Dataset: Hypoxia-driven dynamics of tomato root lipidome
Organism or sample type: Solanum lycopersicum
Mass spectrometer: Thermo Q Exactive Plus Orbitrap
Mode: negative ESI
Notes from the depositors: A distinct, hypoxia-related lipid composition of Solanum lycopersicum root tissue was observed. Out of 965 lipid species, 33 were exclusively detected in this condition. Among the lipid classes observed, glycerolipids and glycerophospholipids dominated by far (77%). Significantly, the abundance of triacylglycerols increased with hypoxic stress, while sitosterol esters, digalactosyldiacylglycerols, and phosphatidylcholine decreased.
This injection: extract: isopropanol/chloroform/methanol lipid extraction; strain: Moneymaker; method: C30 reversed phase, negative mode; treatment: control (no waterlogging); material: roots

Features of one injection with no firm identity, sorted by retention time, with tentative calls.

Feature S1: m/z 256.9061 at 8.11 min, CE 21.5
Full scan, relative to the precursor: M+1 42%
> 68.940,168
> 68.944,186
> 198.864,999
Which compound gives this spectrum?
Reads as inorganic or metal-containing ion. This scan alone may not settle the call.

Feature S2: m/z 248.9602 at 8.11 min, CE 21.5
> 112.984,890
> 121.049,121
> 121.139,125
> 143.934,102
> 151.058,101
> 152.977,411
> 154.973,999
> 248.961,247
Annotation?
Reads as inorganic or metal-containing ion.

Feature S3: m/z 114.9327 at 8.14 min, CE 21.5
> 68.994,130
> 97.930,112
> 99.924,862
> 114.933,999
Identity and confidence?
Reads as inorganic or metal-containing ion. This scan alone may not settle the call.

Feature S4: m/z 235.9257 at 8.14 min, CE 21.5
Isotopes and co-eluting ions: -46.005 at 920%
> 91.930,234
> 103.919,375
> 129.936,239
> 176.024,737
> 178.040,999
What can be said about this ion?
Reads as inorganic or metal-containing ion. This scan alone may not settle the call.

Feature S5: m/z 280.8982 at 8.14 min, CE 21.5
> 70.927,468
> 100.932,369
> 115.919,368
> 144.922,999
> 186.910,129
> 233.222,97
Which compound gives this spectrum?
Reads as inorganic or metal-containing ion.

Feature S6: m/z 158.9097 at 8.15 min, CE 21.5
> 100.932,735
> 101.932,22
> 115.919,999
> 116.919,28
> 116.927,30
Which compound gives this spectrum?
Reads as inorganic or metal-containing ion. The spectrum may be mixed.

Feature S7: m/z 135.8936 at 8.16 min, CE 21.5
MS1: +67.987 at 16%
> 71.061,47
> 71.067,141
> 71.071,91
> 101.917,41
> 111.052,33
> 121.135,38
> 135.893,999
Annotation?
Reads as inorganic or metal-containing ion. This scan alone may not settle the call.

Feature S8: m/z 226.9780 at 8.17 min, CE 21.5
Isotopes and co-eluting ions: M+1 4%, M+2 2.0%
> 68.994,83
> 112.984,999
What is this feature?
Reads as inorganic or metal-containing ion. This scan alone may not settle the call.

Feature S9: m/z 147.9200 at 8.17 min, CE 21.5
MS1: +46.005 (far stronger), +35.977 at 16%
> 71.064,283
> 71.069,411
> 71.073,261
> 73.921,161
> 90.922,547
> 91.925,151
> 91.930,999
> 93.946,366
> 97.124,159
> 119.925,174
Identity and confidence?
Reads as inorganic or metal-containing ion. This scan alone may not settle the call.

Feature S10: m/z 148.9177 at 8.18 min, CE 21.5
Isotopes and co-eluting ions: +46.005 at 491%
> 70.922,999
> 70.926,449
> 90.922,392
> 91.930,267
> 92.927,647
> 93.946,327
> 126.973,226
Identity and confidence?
Reads as inorganic or metal-containing ion.

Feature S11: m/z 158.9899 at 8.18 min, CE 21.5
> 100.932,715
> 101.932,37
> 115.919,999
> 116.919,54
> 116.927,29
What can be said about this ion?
Reads as inorganic or metal-containing ion. The spectrum may be mixed.

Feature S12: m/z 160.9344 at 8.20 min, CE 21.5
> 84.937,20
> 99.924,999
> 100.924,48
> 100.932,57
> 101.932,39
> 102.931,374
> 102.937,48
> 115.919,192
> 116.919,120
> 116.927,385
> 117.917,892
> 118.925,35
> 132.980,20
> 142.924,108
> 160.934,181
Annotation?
Reads as inorganic or metal-containing ion. The spectrum may be mixed.

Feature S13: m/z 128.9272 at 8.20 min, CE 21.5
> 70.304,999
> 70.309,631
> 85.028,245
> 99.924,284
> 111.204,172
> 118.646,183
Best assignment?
Reads as inorganic or metal-containing ion. This scan alone may not settle the call. The spectrum may be mixed.

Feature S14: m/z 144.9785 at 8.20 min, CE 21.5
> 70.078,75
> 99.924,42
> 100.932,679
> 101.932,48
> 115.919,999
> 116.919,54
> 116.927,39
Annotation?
Reads as inorganic or metal-containing ion. The spectrum may be mixed.

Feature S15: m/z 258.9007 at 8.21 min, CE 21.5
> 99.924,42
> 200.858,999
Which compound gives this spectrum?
Reads as inorganic or metal-containing ion. This scan alone may not settle the call.

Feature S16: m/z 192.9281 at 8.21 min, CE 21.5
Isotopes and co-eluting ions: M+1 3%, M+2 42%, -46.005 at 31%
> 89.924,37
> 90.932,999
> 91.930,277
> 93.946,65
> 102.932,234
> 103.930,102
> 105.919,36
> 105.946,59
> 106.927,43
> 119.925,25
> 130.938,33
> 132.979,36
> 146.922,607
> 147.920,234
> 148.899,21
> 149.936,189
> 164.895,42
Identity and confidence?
Reads as inorganic or metal-containing ion.

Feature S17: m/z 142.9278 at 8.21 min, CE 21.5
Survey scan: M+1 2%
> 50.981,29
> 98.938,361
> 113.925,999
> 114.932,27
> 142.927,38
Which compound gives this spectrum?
Reads as inorganic or metal-containing ion. This scan alone may not settle the call.

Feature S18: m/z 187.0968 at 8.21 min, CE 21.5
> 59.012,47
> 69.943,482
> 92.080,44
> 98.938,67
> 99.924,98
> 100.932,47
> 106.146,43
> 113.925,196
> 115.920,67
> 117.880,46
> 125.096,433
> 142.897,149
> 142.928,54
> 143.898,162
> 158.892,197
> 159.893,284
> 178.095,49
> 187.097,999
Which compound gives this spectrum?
Reads as inorganic or metal-containing ion. This scan alone may not settle the call.

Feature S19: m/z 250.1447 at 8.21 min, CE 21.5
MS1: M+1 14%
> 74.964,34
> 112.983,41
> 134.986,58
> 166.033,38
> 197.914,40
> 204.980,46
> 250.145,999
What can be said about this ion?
Reads as inorganic or metal-containing ion. This scan alone may not settle the call.

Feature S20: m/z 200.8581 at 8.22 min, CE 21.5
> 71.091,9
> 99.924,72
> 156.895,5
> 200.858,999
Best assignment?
Reads as inorganic or metal-containing ion.

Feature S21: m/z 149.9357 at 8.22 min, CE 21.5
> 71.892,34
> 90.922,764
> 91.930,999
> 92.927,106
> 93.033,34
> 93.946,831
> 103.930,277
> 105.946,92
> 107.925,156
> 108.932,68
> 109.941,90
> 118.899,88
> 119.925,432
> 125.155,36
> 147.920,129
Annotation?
Reads as inorganic or metal-containing ion.

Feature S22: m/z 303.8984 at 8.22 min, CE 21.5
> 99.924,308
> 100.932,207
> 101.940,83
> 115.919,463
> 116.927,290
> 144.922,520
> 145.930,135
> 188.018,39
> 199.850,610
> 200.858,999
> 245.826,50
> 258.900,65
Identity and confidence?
Reads as inorganic or metal-containing ion.

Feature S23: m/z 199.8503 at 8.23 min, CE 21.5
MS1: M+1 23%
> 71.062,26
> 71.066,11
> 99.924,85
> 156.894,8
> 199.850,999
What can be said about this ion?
Reads as inorganic or metal-containing ion. This scan alone may not settle the call.

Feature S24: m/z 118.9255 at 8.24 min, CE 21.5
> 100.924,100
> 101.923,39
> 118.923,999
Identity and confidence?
Reads as inorganic or metal-containing ion. This scan alone may not settle the call. The spectrum may be mixed.

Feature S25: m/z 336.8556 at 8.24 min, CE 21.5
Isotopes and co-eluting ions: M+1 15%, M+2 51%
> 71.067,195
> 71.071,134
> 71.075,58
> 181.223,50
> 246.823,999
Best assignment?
Reads as inorganic or metal-containing ion. This scan alone may not settle the call.
